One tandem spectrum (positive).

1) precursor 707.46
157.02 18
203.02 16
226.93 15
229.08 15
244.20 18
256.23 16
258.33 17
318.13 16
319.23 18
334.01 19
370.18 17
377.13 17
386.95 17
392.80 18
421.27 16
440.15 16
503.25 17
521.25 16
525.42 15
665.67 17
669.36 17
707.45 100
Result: Best ion formula, uncertain: C35H68N2O10P+. This ion alone may not settle the call. RT 6.3 min.

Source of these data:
Organism listed for the study: Homo sapiens
MS platform: maXis
Preparation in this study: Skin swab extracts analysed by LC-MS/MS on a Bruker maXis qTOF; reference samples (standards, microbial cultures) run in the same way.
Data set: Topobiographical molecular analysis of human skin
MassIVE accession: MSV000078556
